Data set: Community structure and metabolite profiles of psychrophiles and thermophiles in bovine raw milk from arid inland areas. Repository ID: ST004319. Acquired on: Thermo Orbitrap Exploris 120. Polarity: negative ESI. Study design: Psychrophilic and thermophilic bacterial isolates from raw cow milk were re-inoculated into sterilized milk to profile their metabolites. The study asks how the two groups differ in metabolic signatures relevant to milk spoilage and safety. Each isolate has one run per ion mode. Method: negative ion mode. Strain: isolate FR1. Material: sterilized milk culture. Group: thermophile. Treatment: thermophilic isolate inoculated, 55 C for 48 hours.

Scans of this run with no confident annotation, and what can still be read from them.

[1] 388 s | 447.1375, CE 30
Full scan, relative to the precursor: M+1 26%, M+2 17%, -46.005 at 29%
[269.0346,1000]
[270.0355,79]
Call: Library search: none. Ranked ion formulas (unconfirmed): C16H23N4O11-, score 0.68.

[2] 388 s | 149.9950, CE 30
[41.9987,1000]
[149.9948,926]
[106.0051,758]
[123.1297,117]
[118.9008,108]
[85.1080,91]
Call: C5N3O3-; most likely C5HN3O3 as [M-H]-. No structure assigned.

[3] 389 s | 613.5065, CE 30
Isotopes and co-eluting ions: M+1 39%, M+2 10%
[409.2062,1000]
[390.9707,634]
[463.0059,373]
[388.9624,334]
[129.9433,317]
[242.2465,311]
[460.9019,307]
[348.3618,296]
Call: Ion formula probably C36H69O7-. Some main peaks are unassigned, so the spectrum may be mixed.

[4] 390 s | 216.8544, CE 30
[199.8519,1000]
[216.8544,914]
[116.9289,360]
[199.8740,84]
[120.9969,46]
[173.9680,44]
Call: Likely inorganic or metal-containing ion. Confidence 0.80.

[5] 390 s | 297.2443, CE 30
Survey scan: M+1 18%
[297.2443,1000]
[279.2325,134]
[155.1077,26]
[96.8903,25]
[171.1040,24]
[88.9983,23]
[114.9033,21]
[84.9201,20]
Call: The ion is C18H33O3-. This scan alone may not settle the call.

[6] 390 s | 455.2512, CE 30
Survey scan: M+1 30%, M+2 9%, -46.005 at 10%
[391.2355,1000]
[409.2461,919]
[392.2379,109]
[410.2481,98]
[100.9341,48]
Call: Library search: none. Formula: undetermined. Mass differences fit CH2O2 to 409.2461, CH2O2 + H2O to 391.2355.

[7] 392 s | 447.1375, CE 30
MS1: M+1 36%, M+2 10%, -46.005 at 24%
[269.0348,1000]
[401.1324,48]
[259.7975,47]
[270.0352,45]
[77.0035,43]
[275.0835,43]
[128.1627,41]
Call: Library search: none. Ranked ion formulas (unconfirmed): C25H20FN2O5-, score 0.50.

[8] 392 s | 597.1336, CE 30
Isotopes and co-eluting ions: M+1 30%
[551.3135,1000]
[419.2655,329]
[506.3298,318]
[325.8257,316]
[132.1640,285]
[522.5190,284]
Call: Ion formula probably C34H26ClO8-. Another ion of the same compound would help confirm this. Some main peaks are unassigned, so the spectrum may be mixed.

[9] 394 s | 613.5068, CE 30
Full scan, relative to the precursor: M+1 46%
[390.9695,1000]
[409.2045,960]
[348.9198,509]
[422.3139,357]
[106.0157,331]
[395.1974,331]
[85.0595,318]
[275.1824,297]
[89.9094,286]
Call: Ion formula probably C36H69O7-. This scan alone may not settle the call.

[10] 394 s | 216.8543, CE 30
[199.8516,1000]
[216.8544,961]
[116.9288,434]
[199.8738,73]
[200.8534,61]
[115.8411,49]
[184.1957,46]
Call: Likely inorganic or metal-containing ion. Confidence 0.80.

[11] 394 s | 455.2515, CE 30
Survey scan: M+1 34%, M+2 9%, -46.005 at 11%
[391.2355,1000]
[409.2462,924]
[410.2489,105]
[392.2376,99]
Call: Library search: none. Formula: undetermined. Mass differences fit CH2O2 to 409.2462, CH2O2 + H2O to 391.2355.

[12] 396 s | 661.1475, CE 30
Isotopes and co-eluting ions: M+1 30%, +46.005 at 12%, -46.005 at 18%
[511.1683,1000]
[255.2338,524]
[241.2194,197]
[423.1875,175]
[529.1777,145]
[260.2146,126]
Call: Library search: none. Ranked ion formulas (unconfirmed): C23H33O22-, score 0.58. If C23H33O22-: fragments: 529.1777 C20H33O16-, 511.1683 C20H31O15-.

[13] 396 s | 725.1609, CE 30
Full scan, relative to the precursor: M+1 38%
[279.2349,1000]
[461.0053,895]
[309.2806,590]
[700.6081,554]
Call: Ion formula probably C31H33O20-. This scan alone may not settle the call.

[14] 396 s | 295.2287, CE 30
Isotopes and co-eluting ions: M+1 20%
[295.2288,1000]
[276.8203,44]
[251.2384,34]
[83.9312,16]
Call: C18H31O3-; most likely C18H32O3 as [M-H]-. No structure assigned.

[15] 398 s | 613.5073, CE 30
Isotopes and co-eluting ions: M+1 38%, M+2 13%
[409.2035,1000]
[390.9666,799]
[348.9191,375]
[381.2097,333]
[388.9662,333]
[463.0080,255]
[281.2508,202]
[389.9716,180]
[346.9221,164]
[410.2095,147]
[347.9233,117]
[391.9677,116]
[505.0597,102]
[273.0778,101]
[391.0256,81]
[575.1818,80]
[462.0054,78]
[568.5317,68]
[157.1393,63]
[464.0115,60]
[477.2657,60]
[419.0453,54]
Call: Ion formula probably C36H69O7-. This scan alone may not settle the call. Some main peaks are unassigned, so the spectrum may be mixed.

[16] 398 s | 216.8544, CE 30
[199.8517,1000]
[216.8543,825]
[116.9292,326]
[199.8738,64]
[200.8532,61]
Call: Likely inorganic or metal-containing ion. Confidence 0.80.

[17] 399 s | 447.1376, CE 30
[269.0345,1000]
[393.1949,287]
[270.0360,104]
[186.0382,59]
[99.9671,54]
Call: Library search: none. Ranked ion formulas (unconfirmed): C16H23N4O11-, score 0.16. The spectrum may be mixed.

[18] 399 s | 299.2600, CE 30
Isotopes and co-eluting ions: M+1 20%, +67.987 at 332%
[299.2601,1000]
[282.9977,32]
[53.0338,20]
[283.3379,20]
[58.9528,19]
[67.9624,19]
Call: The ion is C18H35O3-.

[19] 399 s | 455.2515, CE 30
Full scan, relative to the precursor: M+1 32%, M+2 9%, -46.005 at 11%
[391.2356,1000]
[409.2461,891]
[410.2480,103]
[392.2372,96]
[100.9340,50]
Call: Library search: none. Formula: undetermined. Mass differences fit CH2O2 to 409.2461, CH2O2 + H2O to 391.2356.

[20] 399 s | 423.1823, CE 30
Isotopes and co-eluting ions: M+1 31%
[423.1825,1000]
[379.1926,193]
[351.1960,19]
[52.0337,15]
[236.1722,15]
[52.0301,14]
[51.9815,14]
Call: Ion formula probably C25H27O6-. Confidence 0.87.
Peak assignments: 379.1926 C24H27O4- | 423.1825 C25H27O6- precursor

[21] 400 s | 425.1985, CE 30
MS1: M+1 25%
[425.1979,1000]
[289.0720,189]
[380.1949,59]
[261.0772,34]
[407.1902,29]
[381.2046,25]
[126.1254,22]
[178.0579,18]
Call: Ion formula probably C25H29O6-. Confidence 0.79.
Peak assignments: 261.0772 C14H13O5- | 289.0720 C15H13O6- | 425.1979 C25H29O6- precursor
Candidates for C25H30O6 [M-H]-, with the chance of each: Broussoflavan A, CC(C)=CCc1c(C2CCc3ccc(O)cc3O2)cc2c(c1O)OC(C)(C)C(O)C2O 0.22 | other 0.78

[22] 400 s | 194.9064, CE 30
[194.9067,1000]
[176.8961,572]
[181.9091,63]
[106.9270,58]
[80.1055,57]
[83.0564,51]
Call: Likely inorganic or metal-containing ion. Confidence 0.65.
